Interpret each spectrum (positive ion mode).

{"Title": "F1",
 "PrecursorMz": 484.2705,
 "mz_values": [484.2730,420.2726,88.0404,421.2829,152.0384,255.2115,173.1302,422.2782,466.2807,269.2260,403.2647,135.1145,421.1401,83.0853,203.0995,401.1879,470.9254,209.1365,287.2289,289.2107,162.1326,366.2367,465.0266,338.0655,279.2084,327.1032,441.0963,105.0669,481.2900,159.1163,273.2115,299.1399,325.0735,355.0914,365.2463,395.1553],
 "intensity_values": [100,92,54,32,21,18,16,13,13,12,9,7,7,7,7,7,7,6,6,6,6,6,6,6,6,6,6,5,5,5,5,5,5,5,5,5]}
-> Small ions: 159.1163 C12H15+, 83.0853 C6H11+. RT = 370 s

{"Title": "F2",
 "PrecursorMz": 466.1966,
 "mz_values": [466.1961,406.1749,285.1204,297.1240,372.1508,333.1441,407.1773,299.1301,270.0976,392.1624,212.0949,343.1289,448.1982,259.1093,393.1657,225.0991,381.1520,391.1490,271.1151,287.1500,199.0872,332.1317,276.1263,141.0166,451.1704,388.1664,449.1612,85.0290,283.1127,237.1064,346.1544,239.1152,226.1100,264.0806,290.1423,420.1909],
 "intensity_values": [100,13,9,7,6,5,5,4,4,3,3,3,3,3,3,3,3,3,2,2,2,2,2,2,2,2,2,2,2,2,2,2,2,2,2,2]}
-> C25H28N3O6+; most likely C25H27N3O6 as [M+H]+. No structure assigned. RT = 371 s.
Fragment ions: 141.0166 C6H5O4+; 225.0991 C11H15NO4+•; 226.1100 C14H14N2O+•; 237.1064 C8H17N2O6+; 239.1152 C15H15N2O+; 259.1093 C19H15O+; 270.0976 C15H14N2O3+•; 271.1151 C13H19O6+; 285.1204 C16H17N2O3+; 287.1500 C17H21NO3+•; 299.1301 C21H17NO+•; 333.1441 C17H21N2O5+; 391.1490 C22H21N3O4+•; 406.1749 C23H24N3O4+ loss of C2H4O2; 420.1909 C24H26N3O4+ loss of CH2O2; 451.1704 C24H25N3O6+•; 466.1961 C25H28N3O6+ precursor
Candidates for C25H27N3O6 [M+H]+, with the chance of each: 0.22 Uroerythrin, C=CC1=C(C)C(=O)N=C1C=c1[nH]c(=Cc2[nH]c(O)c(C)c2CCC(=O)O)c(CCC(=O)O)c1C; 0.08 C=CC1=C(C)C(=O)NC1=Cc1[nH]c(C=C2NC(=O)C(C)=C2CCC(=O)O)c(CCC(=O)O)c1C; 0.05 C=CC1=C(C)C(C=c2[nH]c(=Cc3[nH]c(O)c(C)c3CCC(=O)O)c(CCC(=O)O)c2C)=NC1=O; 0.65 none of these

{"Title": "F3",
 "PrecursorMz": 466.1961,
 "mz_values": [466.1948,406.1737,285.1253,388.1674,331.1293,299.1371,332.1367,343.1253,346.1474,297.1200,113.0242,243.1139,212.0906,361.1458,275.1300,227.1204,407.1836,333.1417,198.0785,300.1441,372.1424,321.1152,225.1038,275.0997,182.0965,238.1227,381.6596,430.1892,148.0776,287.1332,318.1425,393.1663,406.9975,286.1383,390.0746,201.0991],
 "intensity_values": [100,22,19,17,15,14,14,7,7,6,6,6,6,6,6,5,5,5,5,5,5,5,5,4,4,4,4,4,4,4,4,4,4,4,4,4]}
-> Ion formula probably C25H28N3O6+. RT = 372 s.
Fragment ions: 198.0785 C12H10N2O+•; 212.0906 C10H14NO4+; 238.1227 C16H16NO+; 243.1139 C19H15+; 275.0997 C14H15N2O4+; 275.1300 C19H17NO+•; 285.1253 C21H17O+; 286.1383 C12H20N3O5+; 287.1332 C13H21NO6+•; 297.1200 C17H17N2O3+; 299.1371 C17H19N2O3+; 300.1441 C14H22NO6+; 318.1425 C16H20N3O4+; 332.1367 C20H18N3O2+; 343.1253 C18H19N2O5+; 372.1424 C20H22NO6+ loss of C5H6N2; 393.1663 C24H25O5+ loss of CH3N3O; 406.1737 C23H24N3O4+ loss of C2H4O2; 466.1948 C25H28N3O6+ precursor
Candidates for C25H27N3O6 [M+H]+, with the chance of each: 0.20 Uroerythrin, C=CC1=C(C)C(=O)N=C1C=c1[nH]c(=Cc2[nH]c(O)c(C)c2CCC(=O)O)c(CCC(=O)O)c1C; 0.18 C=CC1=C(C)C(=O)NC1=Cc1[nH]c(C=C2NC(=O)C(C)=C2CCC(=O)O)c(CCC(=O)O)c1C; 0.09 C=CC1=C(C)C(=Cc2[nH]c(C=C3NC(=O)C(C)=C3CCC(=O)O)c(CCC(=O)O)c2C)NC1=O; 0.05 C=CC1=C(C)C(C=c2[nH]c(=Cc3[nH]c(O)c(C)c3CCC(=O)O)c(CCC(=O)O)c2C)=NC1=O; 0.04 C=Cc1c(C=c2[nH]c(=CC3=NC(=O)C(C)=C3CCC(=O)O)c(CCC(=O)O)c2C)[nH]c(O)c1C; 0.44 none of these

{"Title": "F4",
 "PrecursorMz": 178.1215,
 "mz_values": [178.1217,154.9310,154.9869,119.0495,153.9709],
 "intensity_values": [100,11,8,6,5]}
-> Ion formula probably C11H16NO+. A better scan would help confirm this. RT = 376 s

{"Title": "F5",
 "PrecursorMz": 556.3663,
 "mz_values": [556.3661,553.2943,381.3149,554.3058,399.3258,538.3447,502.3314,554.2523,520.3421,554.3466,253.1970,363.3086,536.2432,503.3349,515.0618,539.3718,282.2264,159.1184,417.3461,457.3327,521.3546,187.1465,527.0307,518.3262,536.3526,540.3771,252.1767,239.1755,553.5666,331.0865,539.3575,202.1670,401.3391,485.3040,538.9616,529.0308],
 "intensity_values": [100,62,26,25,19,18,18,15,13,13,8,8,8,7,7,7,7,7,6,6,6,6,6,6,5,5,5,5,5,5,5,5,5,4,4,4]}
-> Ion formula probably C30H54NO6S+. A better scan would help confirm this. RT = 378 s

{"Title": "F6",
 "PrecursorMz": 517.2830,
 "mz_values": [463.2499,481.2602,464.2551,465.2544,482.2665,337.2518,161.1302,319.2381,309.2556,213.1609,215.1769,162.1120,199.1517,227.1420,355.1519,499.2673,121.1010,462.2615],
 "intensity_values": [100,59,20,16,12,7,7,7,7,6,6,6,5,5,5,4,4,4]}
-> C26H45O8S+; most likely C26H44O8S as [M+H]+. No structure assigned. Likely class: Steroids and steroid derivatives. RT = 381 s.
Fragment ions: 121.1010 C9H13+; 215.1769 C16H23+; 227.1420 C16H19O+; 309.2556 C23H33+; 319.2381 C24H31+; 337.2518 C24H33O+; 463.2499 C26H39O5S+ loss of 3 H2O; 481.2602 C26H41O6S+ loss of 2 H2O; 499.2673 C26H43O7S+ loss of H2O
Candidates for C26H44O8S [M+H]+, with the chance of each: 0.60 CC(CCC(=O)OCCS(=O)(=O)O)C1CCC2C3C(O)CC4CC(O)CCC4(C)C3CC(O)C12C; 0.40 none of these

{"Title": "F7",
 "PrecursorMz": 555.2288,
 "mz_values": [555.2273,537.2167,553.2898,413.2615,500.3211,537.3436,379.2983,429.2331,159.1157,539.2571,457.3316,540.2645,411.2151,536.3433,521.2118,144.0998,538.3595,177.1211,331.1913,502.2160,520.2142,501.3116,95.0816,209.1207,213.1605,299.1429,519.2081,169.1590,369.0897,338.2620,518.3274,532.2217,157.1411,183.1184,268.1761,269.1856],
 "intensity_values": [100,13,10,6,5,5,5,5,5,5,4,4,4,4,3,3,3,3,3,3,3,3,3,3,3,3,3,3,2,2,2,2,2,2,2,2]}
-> Precursor loses H2O to 537.2167, 2 H2O to 519.2081. Small ions: 159.1157 C12H15+. RT = 381 s

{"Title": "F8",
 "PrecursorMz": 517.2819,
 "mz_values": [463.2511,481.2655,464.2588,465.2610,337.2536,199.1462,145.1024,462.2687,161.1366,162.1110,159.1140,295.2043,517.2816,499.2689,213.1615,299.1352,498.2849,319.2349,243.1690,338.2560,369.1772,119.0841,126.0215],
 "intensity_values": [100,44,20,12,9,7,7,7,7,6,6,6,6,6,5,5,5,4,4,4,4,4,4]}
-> Ion formula probably C26H45O8S+. A better scan would help confirm this. RT = 382 s.
Fragment ions: 119.0841 C9H11+; 199.1462 C15H19+; 213.1615 C16H21+; 337.2536 C21H37OS+; 463.2511 C26H39O5S+ loss of 3 H2O; 464.2588 C26H40O5S+•; 499.2689 C26H43O7S+ loss of H2O; 517.2816 C26H45O8S+ precursor
Candidates for C26H44O8S [M+H]+, with the chance of each: 0.10 CC(CCC(=O)OCCS(=O)(=O)O)C1CCC2C3C(O)CC4CC(O)CCC4(C)C3CC(O)C12C; 0.90 none of these

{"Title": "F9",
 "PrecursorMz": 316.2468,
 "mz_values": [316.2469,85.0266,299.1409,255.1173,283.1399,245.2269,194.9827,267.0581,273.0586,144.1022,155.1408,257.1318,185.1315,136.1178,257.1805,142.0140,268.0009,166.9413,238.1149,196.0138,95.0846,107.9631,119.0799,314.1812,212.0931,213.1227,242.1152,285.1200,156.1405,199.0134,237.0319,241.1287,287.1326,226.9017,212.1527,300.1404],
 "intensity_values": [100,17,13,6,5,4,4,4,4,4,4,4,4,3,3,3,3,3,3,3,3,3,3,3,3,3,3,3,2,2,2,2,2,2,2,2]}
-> Ion formula probably C17H34NO4+. A better scan would help confirm this. RT = 383 s

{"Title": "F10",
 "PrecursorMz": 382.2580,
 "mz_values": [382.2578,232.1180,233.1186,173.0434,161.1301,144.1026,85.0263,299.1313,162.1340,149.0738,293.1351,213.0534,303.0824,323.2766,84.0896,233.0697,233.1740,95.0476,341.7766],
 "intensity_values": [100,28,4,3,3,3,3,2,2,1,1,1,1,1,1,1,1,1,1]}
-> C21H36NO5+; most likely C21H35NO5 as [M+H]+. No structure assigned. A better scan would help confirm this. RT = 384 s.
Fragment ions: 95.0476 C6H7O+; 173.0434 C7H9O5+; 232.1180 C10H18NO5+; 233.1740 C12H25O4+; 382.2578 C21H36NO5+ precursor

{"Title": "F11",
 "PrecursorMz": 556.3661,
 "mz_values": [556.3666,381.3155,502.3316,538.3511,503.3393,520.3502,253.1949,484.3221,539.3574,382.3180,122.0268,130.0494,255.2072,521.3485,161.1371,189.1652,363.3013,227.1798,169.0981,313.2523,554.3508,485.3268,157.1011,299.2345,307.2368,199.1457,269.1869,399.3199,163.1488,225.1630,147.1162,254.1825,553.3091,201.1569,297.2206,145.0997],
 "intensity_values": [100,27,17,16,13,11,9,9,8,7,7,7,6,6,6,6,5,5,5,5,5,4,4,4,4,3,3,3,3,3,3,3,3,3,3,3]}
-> Ion formula probably C30H54NO6S+. Likely class: Steroids and steroid derivatives. RT = 384 s.
Fragment ions: 122.0268 C3H8NO2S+; 130.0494 C5H8NO3+; 145.0997 C11H13+; 147.1162 C11H15+; 157.1011 C12H13+; 189.1652 C11H25S+; 199.1457 C15H19+; 225.1630 C17H21+; 253.1949 C19H25+; 269.1869 C19H25O+; 297.2206 C21H29O+; 299.2345 C21H31O+; 363.3013 C27H39+; 381.3155 C24H45OS+; 484.3221 C30H46NO2S+ loss of H8O4; 502.3316 C30H48NO3S+ loss of 3 H2O; 521.3485 C30H51NO4S+•; 538.3511 C30H52NO5S+ loss of H2O; 556.3666 C30H54NO6S+ precursor

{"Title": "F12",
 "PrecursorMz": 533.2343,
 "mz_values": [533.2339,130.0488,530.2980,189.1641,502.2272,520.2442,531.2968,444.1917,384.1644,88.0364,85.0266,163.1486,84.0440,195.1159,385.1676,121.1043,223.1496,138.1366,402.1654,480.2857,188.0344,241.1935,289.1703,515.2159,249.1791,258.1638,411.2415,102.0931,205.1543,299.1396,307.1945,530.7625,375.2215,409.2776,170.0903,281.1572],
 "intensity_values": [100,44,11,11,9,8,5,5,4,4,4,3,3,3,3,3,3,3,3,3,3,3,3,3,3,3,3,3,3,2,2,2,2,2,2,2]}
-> Small ions: 130.0488 C5H8NO3+, 84.0440 C4H6NO+. RT = 387 s

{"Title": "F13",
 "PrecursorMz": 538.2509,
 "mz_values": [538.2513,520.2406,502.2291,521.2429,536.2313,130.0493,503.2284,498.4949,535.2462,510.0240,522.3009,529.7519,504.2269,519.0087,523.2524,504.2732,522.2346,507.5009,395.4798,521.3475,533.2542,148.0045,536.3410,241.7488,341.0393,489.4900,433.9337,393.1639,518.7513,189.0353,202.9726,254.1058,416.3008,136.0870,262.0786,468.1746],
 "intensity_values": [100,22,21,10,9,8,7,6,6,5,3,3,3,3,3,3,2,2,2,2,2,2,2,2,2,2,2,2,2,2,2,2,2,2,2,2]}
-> Precursor loses H2O to 520.2406, 2 H2O to 502.2291. Small ions: 130.0493 C5H8NO3+. RT = 388 s

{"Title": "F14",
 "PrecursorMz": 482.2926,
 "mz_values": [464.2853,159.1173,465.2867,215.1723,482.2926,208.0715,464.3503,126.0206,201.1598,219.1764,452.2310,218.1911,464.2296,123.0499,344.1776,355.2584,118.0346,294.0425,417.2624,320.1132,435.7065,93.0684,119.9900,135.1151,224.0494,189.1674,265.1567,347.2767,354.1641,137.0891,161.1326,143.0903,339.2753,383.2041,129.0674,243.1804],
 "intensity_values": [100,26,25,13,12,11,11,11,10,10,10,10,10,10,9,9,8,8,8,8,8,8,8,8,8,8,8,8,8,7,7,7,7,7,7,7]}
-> Ion formula probably C26H44NO5S+. This ion alone may not settle the call. RT = 390 s

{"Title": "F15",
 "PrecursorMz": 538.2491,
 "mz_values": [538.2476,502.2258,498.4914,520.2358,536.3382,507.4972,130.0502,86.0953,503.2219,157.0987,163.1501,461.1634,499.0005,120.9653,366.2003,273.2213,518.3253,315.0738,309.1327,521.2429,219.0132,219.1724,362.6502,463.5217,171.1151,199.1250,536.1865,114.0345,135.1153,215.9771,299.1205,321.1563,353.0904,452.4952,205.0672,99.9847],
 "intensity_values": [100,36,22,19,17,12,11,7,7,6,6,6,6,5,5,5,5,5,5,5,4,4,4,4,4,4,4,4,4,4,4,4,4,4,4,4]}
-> Precursor loses H2O to 520.2358, 2 H2O to 502.2258. Small ions: 171.1151 C13H15+, 135.1153 C10H15+, 86.0953 C5H12N+. Possible markers: 86.0953 (leucine or isoleucine immonium). RT = 390 s

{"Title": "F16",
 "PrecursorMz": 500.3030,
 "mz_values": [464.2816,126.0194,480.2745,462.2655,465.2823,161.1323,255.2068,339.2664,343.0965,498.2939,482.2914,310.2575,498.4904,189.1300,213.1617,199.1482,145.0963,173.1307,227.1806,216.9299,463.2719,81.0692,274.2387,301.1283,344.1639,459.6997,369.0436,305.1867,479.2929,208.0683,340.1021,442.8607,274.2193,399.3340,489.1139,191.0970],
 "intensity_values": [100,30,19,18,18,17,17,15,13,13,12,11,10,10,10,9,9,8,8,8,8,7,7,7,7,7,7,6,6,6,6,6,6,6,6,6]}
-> Tentatively Taurodeoxycholic acid, CC(CCC(=O)NCCS(=O)(=O)O)C1CCC2C3CCC4CC(O)CCC4(C)C3CC(O)C12C or a related isomer (C26H45NO6S, [M+H]+). Likely class: Steroids and steroid derivatives. RT = 392 s.
Fragment ions: 81.0692 C6H9+; 161.1323 C12H17+; 173.1307 C13H17+; 189.1300 C10H21OS+; 213.1617 C16H21+; 227.1806 C14H27S+; 274.2193 C15H32NOS+; 339.2664 C24H35O+; 464.2816 C26H42NO4S+ loss of 2 H2O; 482.2914 C26H44NO5S+ loss of H2O
Candidates for C26H45NO6S [M+H]+, with the chance of each: 0.10 Taurodeoxycholic acid, CC(CCC(=O)NCCS(=O)(=O)O)C1CCC2C3CCC4CC(O)CCC4(C)C3CC(O)C12C; 0.06 Taurochenodeoxycholic acid, CC(CCC(=O)NCCS(=O)(=O)O)C1CCC2C3C(O)CC4CC(O)CCC4(C)C3CCC12C; 0.04 CC(CCC(=O)NCCS(=O)(=O)O)C1CCC2C1C(C)CC1C2C(O)CC2CC(O)CCC21C; 0.80 none of these

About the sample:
Organism: Mus musculus
Mass spectrometer: Bruker impact HD (Q-TOF)
Preparation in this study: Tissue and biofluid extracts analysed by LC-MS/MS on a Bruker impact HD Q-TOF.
Time: embryonic day 17.5
Title: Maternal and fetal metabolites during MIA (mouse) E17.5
Tags: Microbiome, pregnancy, fetomaternal
